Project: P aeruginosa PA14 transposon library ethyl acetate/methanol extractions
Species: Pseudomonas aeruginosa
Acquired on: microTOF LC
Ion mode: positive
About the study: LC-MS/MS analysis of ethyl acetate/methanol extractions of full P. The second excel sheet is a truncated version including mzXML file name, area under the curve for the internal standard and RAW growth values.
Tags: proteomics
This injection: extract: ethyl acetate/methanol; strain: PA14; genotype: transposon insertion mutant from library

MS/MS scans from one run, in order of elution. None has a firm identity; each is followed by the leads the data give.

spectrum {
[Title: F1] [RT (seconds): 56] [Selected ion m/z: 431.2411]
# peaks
m=70.070 i=8; m=86.093 i=8;
m=136.072 i=8; m=167.076 i=7;
m=171.113 i=10 [C8H15N2O2+]; m=181.107 i=10 [C7H17O5+];
m=185.129 i=7 [C9H17N2O2+]; m=187.138 i=8;
m=199.113 i=7 [C14H15O+]; m=215.155 i=7 [C14H19N2+];
m=216.116 i=7; m=217.118 i=100 [C9H17N2O4+];
m=240.170 i=8; m=318.160 i=16;
m=331.114 i=8 [C13H19N2O8+]; m=332.138 i=9;
m=354.886 i=8; m=413.224 i=7 [C20H33N2O7+ (loss of H2O)]
}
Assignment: Ion formula probably C20H35N2O8+. This spectrum alone may not be enough to confirm it.

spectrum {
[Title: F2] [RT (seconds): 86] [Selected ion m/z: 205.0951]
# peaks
m=91.051 i=18 [C2H7N2O2+]; m=115.053 i=21 [C9H7+ (loss of C2H6N2O2)];
m=117.063 i=11; m=118.064 i=92 [C8H8N+ (loss of C3H5NO2)];
m=119.069 i=14; m=130.064 i=13 [C9H8N+ indolylmethyl (quinolinium)];
m=132.082 i=21 [C9H10N+ (loss of C2H3NO2)]; m=142.066 i=21 [C10H8N+ (loss of CH5NO2)];
m=143.073 i=32; m=144.081 i=31 [C10H10N+ (loss of CH3NO2)];
m=145.083 i=9; m=146.059 i=100 [C9H8NO+ (loss of C2H5NO)];
m=147.060 i=26; m=159.091 i=16 [C10H11N2+ tryptophan immonium];
m=170.058 i=24; m=184.973 i=11;
m=186.084 i=7; m=188.072 i=20 [C11H10NO2+ (loss of NH3)]
}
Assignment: Likely Tryptophan, NC(Cc1c[nH]c2ccccc12)C(=O)O (C11H12N2O2, [M+H]+). Class: Indoles and derivatives.
Candidates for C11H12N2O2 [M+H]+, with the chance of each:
Tryptophan, NC(Cc1c[nH]c2ccccc12)C(=O)O, p=0.71
not listed, p=0.29

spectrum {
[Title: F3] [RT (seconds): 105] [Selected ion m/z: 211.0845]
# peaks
m=85.036 i=2; m=110.052 i=2;
m=154.066 i=4; m=168.068 i=100;
m=169.072 i=11; m=181.075 i=5 [C12H9N2+ (loss of CH2O)];
m=182.079 i=7; m=183.094 i=31 [C12H11N2+ (loss of CO)];
m=184.091 i=5; m=185.094 i=2;
m=189.044 i=2; m=192.070 i=3;
m=193.070 i=5; m=194.081 i=2;
m=196.063 i=38; m=197.067 i=9;
m=199.059 i=2; m=211.085 i=60 [C13H11N2O+ precursor]
}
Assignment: Likely Pyocyanin, C[n+]1c2ccccc2nc2c([O-])cccc21 (C13H10N2O, [M+H]+). Class: Diazanaphthalenes.
Candidates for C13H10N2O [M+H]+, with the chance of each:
Pyocyanin, C[n+]1c2ccccc2nc2c([O-])cccc21, p=0.89
not listed, p=0.11

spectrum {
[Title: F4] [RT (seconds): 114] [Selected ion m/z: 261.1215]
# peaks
m=70.061 i=14; m=87.100 i=8;
m=95.051 i=8 [C6H7O+]; m=107.049 i=100 [C7H7O+];
m=108.048 i=15; m=113.068 i=9;
m=119.055 i=12; m=136.076 i=26 [C8H10NO+];
m=137.070 i=7 [C7H9N2O+]; m=147.036 i=9;
m=154.072 i=18; m=155.078 i=12;
m=158.088 i=8; m=159.051 i=8;
m=161.067 i=12; m=173.086 i=7;
m=198.089 i=9; m=204.094 i=8
}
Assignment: Tentatively cyclo(tyrosyl-prolyl), O=C1NC(Cc2ccc(O)cc2)C(=O)N2CCCC12 or a related isomer (C14H16N2O3, [M+H]+). Class: Carboxylic acids and derivatives.
Candidates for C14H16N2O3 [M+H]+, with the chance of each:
cyclo(tyrosyl-prolyl), O=C1NC(Cc2ccc(O)cc2)C(=O)N2CCCC12, p=0.56
not listed, p=0.44

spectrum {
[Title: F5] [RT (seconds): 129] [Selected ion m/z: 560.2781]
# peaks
m=84.081 i=7 [C5H10N+]; m=120.080 i=11 [C8H10N+];
m=145.079 i=8; m=169.094 i=34;
m=170.097 i=11; m=203.106 i=13 [C13H15O2+];
m=211.135 i=7 [C12H19O3+]; m=212.108 i=10 [C14H14NO+];
m=217.122 i=100 [C14H17O2+]; m=218.119 i=11 [C13H16NO2+];
m=231.098 i=43 [C9H15N2O5+]; m=244.129 i=18 [C10H18N3O4+];
m=245.112 i=52; m=246.116 i=14;
m=316.167 i=11; m=344.185 i=9;
m=360.189 i=15; m=440.834 i=7
}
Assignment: Tentatively CC(N)C(=O)N1CCCC1C(=O)NC(Cc1ccccc1)C(=O)N1CCCC1C(=O)NC(CCC(=O)O)C(=O)O or a related isomer (C27H37N5O8, [M+H]+). This scan alone may not settle the call.
Candidates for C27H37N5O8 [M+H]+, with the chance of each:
CC(N)C(=O)N1CCCC1C(=O)NC(Cc1ccccc1)C(=O)N1CCCC1C(=O)NC(CCC(=O)O)C(=O)O, p=0.61
not listed, p=0.39

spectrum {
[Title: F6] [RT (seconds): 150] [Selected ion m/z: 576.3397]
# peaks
m=70.061 i=10; m=110.069 i=15;
m=178.133 i=22 [C10H16N3+]; m=183.147 i=44;
m=206.134 i=11; m=211.141 i=60 [C6H19N4O4+];
m=223.156 i=100; m=224.160 i=11;
m=229.157 i=31; m=236.137 i=14;
m=251.149 i=80; m=293.103 i=10;
m=319.093 i=11 [C15H15N2O6+]; m=324.253 i=12;
m=326.209 i=38; m=327.215 i=15;
m=408.165 i=10; m=461.284 i=11
}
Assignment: Ion formula probably C29H46N5O7+. This ion alone may not settle the call.

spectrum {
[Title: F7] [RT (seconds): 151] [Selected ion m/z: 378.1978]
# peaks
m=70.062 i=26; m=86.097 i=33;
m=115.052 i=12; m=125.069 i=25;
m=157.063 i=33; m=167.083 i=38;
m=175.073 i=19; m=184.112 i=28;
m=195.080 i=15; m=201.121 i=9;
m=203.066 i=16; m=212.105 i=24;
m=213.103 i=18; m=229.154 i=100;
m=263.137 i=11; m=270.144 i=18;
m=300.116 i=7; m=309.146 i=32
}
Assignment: Reads as magnesium adduct ion (MgC18H30N2O5+).

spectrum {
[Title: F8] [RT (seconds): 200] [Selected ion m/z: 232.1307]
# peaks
m=90.039 i=4; m=117.047 i=3;
m=130.067 i=6 [C9H8N+]; m=131.048 i=3;
m=144.043 i=4; m=146.056 i=5;
m=155.971 i=4; m=158.062 i=10 [C10H8NO+ (loss of C4H10O)];
m=159.068 i=100; m=160.071 i=9;
m=162.054 i=27 [C9H8NO2+ (loss of C5H10)]; m=163.047 i=4;
m=167.043 i=4; m=172.076 i=30 [C11H10NO+ (loss of C3H8O)];
m=175.062 i=9; m=185.077 i=3;
m=186.090 i=31 [C12H12NO+ (loss of C2H6O)]; m=187.096 i=6
}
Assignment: Tentatively 1-hydroxy-2-pentylquinolin-4-one, CCCCCc1cc(=O)c2ccccc2n1O (C14H17NO2, [M+H]+). Class: Quinolines and derivatives.
Candidates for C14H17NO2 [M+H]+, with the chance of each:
1-hydroxy-2-pentylquinolin-4-one, CCCCCc1cc(=O)c2ccccc2n1O, p=0.56
not listed, p=0.44

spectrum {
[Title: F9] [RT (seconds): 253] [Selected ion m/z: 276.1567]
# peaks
m=146.059 i=3; m=147.068 i=7;
m=158.061 i=3; m=159.067 i=39;
m=160.069 i=5; m=162.056 i=7 [C9H8NO2+];
m=172.075 i=7 [C11H10NO+]; m=175.063 i=64;
m=176.065 i=5; m=178.051 i=3;
m=186.092 i=9 [C12H12NO+ (loss of C4H10O2)]; m=187.096 i=3;
m=188.071 i=9 [C11H10NO2+ (loss of C5H12O)]; m=189.077 i=3;
m=200.110 i=2; m=202.087 i=9 [C12H12NO2+ (loss of C4H10O)];
m=273.205 i=8; m=274.183 i=100
}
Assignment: The ion is C16H22NO3+. Class: Quinolines and derivatives.
Candidates, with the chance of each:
1-hydroxy-2-(7-hydroxyheptyl)quinolin-1-ium-4-ol, OCCCCCCCc1cc(O)c2ccccc2[n+]1O as [M+H]+, p=0.30
2-heptyl-1,3-dihydroxyquinolin-4-one, CCCCCCCc1c(O)c(=O)c2ccccc2n1O as [M+H]+, p=0.12
3-hydroxy-2-(7-hydroxyheptyl)-1H-quinolin-4-one, OCCCCCCCc1nc2ccccc2c(O)c1O as [M+H]+ (in silico), p=0.06
not listed, p=0.52

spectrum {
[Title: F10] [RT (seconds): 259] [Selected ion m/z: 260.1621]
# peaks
m=91.052 i=1; m=130.065 i=1;
m=133.051 i=2; m=146.059 i=11 [C9H8NO+];
m=147.066 i=10; m=159.064 i=2;
m=162.052 i=1; m=174.053 i=2;
m=175.061 i=45; m=176.067 i=10;
m=186.053 i=17; m=187.055 i=3;
m=188.068 i=10; m=189.076 i=2;
m=200.071 i=2; m=201.072 i=2;
m=258.148 i=18; m=260.164 i=100 [C16H22NO2+ precursor]
}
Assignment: Likely formula C16H21NO2 ([M+H]+, ion C16H22NO2+).
Candidates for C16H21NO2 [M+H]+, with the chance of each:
2-heptyl-3-hydroxy-4(1H)-Quinolone, CCCCCCCc1nc2ccccc2c(O)c1O, p=0.18
not listed, p=0.82

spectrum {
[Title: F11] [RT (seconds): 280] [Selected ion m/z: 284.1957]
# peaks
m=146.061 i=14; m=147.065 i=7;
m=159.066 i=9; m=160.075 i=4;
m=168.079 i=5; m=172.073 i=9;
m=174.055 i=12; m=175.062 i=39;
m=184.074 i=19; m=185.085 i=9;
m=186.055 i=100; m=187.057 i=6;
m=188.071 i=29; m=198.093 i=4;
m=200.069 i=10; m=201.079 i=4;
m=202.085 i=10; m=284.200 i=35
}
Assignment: Reads as calcium adduct ion (CaC13H30N3O+).

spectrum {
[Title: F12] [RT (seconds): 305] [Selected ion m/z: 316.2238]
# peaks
m=144.044 i=2 [C9H6NO+]; m=146.059 i=7 [C9H8NO+];
m=147.064 i=5; m=158.062 i=3;
m=159.068 i=35; m=160.067 i=3;
m=162.052 i=6; m=172.077 i=13 [C11H10NO+];
m=173.083 i=4; m=174.055 i=6 [C10H8NO2+];
m=175.063 i=25; m=176.064 i=4;
m=186.091 i=8 [C12H12NO+]; m=188.072 i=15 [C11H10NO2+];
m=200.099 i=5; m=245.109 i=5;
m=314.213 i=50; m=316.227 i=100 [C20H30NO2+ precursor]
}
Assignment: Likely formula C20H29NO2 ([M+H]+, ion C20H30NO2+). Class: Quinolines and derivatives.
Candidates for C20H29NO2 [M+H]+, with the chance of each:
1-hydroxy-2-undecylquinolin-4-one, CCCCCCCCCCCc1cc(=O)c2ccccc2n1O, p=0.50
3-hydroxy-2-undecyl-1H-quinolin-4-one, CCCCCCCCCCCc1[nH]c2ccccc2c(=O)c1O, p=0.07
2-decyl-1-hydroxy-3-methylquinolin-4-one, CCCCCCCCCCc1c(C)c(=O)c2ccccc2n1O, p=0.04
not listed, p=0.39

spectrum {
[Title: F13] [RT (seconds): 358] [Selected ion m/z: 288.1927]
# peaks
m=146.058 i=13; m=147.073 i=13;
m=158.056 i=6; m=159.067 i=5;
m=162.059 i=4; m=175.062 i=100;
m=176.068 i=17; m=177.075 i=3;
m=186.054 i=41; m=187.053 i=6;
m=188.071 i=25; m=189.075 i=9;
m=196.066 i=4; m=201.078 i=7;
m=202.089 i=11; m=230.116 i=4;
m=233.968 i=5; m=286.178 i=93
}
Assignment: Ion formula probably C18H26NO2+.

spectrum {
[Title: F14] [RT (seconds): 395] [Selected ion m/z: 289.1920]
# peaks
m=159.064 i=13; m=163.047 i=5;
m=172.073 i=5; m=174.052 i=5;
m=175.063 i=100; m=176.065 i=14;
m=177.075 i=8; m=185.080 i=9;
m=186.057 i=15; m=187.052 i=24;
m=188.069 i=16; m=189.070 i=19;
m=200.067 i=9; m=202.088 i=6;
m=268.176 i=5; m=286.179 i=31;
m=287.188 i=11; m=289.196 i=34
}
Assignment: Likely formula C17H24N2O2 ([M+H]+, ion C17H25N2O2+).

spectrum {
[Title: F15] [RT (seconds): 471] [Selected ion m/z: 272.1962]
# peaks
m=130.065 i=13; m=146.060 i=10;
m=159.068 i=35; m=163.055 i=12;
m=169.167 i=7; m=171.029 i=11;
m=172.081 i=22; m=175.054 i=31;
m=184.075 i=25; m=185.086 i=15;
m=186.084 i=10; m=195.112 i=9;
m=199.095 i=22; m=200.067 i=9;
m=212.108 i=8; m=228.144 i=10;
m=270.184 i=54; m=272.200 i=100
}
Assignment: Reads as magnesium adduct ion (MgC13H27N3Na+). This scan alone may not settle the call.

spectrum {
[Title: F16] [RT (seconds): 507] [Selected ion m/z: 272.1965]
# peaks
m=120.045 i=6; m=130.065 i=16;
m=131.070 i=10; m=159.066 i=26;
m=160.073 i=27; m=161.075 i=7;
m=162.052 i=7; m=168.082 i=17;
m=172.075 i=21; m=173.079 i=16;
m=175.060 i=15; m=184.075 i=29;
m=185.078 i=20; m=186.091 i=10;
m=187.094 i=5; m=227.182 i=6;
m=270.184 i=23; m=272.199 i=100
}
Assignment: Reads as magnesium adduct ion (MgC13H27N3Na+). This scan alone may not settle the call.
